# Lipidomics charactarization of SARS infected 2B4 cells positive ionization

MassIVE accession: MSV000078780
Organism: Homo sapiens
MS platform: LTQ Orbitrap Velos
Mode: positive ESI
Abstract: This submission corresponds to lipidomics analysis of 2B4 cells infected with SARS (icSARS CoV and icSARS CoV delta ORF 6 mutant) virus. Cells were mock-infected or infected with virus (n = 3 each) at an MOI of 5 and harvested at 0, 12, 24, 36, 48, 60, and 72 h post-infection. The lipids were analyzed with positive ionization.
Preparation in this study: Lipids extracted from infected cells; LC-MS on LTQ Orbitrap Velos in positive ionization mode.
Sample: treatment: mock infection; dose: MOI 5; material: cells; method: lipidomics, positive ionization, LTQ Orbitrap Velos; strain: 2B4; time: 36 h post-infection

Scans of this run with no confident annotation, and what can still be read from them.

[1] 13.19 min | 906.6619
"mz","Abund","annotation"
"829.9900","5.4",""
"790.8340","6.0",""
"732.2836","5.1",""
"691.5344","5.9",""
"660.0120","5.9",""
"580.0281","5.4",""
"469.3756","5.9",""
"469.2350","4.8",""
"463.3088","6.8",""
"447.0964","6.8",""
"411.2940","5.2",""
"381.6781","5.4",""
"366.3352","5.0","C23H44NO2+"
"319.9026","5.6",""
"255.9361","5.9",""
"175.2231","5.3",""
"175.1314","30.7","C9H19O3+"
"131.1072","5.2",""
"117.0900","100.0","C6H13O2+"
"115.0743","44.3","C6H11O2+"
"99.0795","13.5","C6H11O+"
"97.0636","13.6","C6H9O+"
Interpretation: [M+NH4]+ of C45H92O16, probably CC(O)COC(C)COC(C)COC(C)COC(C)COC(C)COC(C)COC(C)COC(C)COC(C)COC(C)COC(C)COC(C)COC(C)COC(C)CO.
Ranked candidates for C45H92O16 [M+NH4]+: CC(O)COC(C)COC(C)COC(C)COC(C)COC(C)COC(C)COC(C)COC(C)COC(C)COC(C)COC(C)COC(C)COC(C)COC(C)CO, p=0.73 | other, p=0.27

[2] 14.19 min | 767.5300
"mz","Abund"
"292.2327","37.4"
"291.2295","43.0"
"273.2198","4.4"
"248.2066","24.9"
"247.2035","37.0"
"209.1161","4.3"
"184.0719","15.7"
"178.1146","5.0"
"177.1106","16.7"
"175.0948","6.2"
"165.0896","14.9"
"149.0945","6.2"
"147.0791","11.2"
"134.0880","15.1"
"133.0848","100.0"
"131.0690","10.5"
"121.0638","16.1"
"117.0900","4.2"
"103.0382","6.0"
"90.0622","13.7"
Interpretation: By mass alone: 133.0848 C6H13O3+, 131.0690 C6H11O3+, 121.0638 C8H9O+, 103.0382 C4H7O3+. Formula: undetermined. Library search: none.

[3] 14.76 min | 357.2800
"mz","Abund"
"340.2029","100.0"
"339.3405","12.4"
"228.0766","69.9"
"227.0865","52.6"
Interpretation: Ion formula probably C20H38NO4+. What was isolated is the M+1 isotope of that ion.

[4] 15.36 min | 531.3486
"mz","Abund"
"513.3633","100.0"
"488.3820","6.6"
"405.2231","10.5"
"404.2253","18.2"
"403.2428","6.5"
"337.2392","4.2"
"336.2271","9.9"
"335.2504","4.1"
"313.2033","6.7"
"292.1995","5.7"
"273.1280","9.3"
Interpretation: Ion formula probably C28H51O9+. This ion alone may not settle the call. Some main peaks are unassigned, so the spectrum may be mixed.

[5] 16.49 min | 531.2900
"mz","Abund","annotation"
"360.2068","5.8",""
"359.2034","33.8","C18H31O7+"
"315.1772","7.6","C16H27O6+"
"301.9092","4.3",""
"292.2323","16.3",""
"291.2296","94.1","C19H31O2+"
"271.2072","11.4",""
"271.1518","5.5","C14H23O5+"
"270.2781","4.7",""
"270.2044","13.6",""
"248.2068","10.7",""
"247.2036","62.2","C17H27O+"
"209.1155","35.0","C12H17O3+"
"205.1055","5.1","C9H17O5+"
"191.1048","10.7","C12H15O2+"
"177.1107","19.2",""
"166.0928","8.1",""
"165.0896","93.2","C10H13O2+"
"163.1102","6.8","C11H15O+"
"149.0950","6.8","C10H13O+"
"147.0791","21.5","C10H11O+"
"135.0792","4.0","C9H11O+"
"134.0876","4.9",""
"133.0849","100.0",""
"122.0674","5.1",""
"121.0638","78.7","C8H9O+"
"117.0536","10.7","C5H9O3+"
Interpretation: Ion formula probably C30H43O8+.

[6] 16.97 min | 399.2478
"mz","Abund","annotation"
"399.2476","38.7","C18H40O7P+ precursor"
"363.2018","7.2",""
"361.2683","21.9",""
"353.2003","10.3",""
"343.1862","4.6","C14H32O7P+ (C4H8 lost)"
"329.1645","8.6",""
"315.2263","16.2",""
"299.1591","11.9","C12H28O6P+"
"283.1216","11.9",""
"233.1513","4.8","C15H21O2+"
"199.0714","100.0","C6H16O5P+"
"143.0092","25.5","C2H8O5P+"
"124.9989","8.7","C2H6O4P+"
"119.0846","24.8","C9H11+"
"111.0431","4.1","C6H7O2+"
"101.0953","23.5","C6H13O+"
"98.9834","10.8","H4O4P+"
Interpretation: [M+H]+ of C18H39O7P; probably Tri(butoxyethyl)phosphate, CCCCOCCOP(=O)(OCCOCCCC)OCCOCCCC or a near isomer. Class: Organic phosphoric acids and derivatives.
Ranked candidates for C18H39O7P [M+H]+: Tri(butoxyethyl)phosphate, CCCCOCCOP(=O)(OCCOCCCC)OCCOCCCC, p=0.36 | tris[1-(2-methylpropoxy)ethyl] phosphate, CC(C)COC(C)OP(=O)(OC(C)OCC(C)C)OC(C)OCC(C)C, p=0.05 | tris[2-(2-methylpropoxy)ethyl] phosphate, CC(C)COCCOP(=O)(OCCOCC(C)C)OCCOCC(C)C, p=0.03 | other, p=0.56

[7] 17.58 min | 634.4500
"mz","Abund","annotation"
"292.2323","4.1",""
"291.2296","72.3","C19H31O2+"
"273.2196","6.6","C19H29O+"
"247.2037","43.7","C17H27O+"
"209.1155","9.2","C12H17O3+"
"191.1052","6.2","C12H15O2+"
"184.0720","12.5","C9H12O4+•"
"177.1108","18.9","C8H17O4+"
"165.0897","24.5","C10H13O2+"
"163.1106","5.2","C11H15O+"
"149.0947","5.1","C10H13O+"
"147.0792","12.8","C10H11O+"
"133.0849","100.0","C6H13O3+"
"131.0692","6.8","C6H11O3+"
"121.0638","18.6","C8H9O+"
Interpretation: Tentatively Nonoxynol-9, CCCCCCCCCc1ccc(OCCOCCOCCOCCOCCOCCOCCOCCOCCO)cc1 (C33H60O10, [M+NH4]+). Class: Phenol ethers.
Ranked candidates for C33H60O10 [M+NH4]+: Nonoxynol-9, CCCCCCCCCc1ccc(OCCOCCOCCOCCOCCOCCOCCOCCOCCO)cc1, p=0.65 | CCC(C)CC(C)(CC)c1ccc(OCCOCCOCCOCCOCCOCCOCCOCCOCCO)cc1, p=0.06 | CCC(C)CCC(CC)c1ccc(OCCOCCOCCOCCOCCOCCOCCOCCOCCO)cc1, p=0.05 | CCCCCCC(C)(C)c1ccc(OCCOCCOCCOCCOCCOCCOCCOCCOCCO)cc1, p=0.04 | other, p=0.20

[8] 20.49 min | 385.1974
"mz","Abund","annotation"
"367.2211","8.7",""
"343.1876","4.2","C21H27O4+ (C2H2O lost)"
"341.0629","9.7",""
"339.2289","14.2",""
"329.2446","4.8",""
"329.1706","21.0",""
"329.1371","18.3","C19H21O5+ (C4H8 lost)"
"325.1773","15.0","C21H25O3+ (C2H4O2 lost)"
"311.1614","6.6","C20H23O3+ (C3H6O2 lost)"
"311.1254","14.4","C19H19O4+ (C4H10O lost)"
"303.2271","4.7",""
"287.1253","4.5","C17H19O4+ (C6H10O lost)"
"283.1308","5.0","C18H19O3+"
"269.1151","100.0","C17H17O3+"
"247.1675","5.8","C16H23O2+"
"213.0530","7.3","C13H9O3+"
"193.0479","4.7","C10H9O4+"
"191.1052","12.3","C12H15O2+"
"177.0894","4.2","C11H13O2+"
"149.0948","4.5","C10H13O+"
"109.1003","6.0","C8H13+"
Interpretation: C23H29O5+; most likely C23H28O5 as [M+H]+. No structure assigned.
Ranked candidates for C23H28O5 [M+H]+: 12-Methoxycalanolide A, CCCc1cc(=O)oc2c3c(c4c(c12)OC(C)(C)C=C4)OC(C)C(C)C3OC, p=0.14 | other, p=0.86
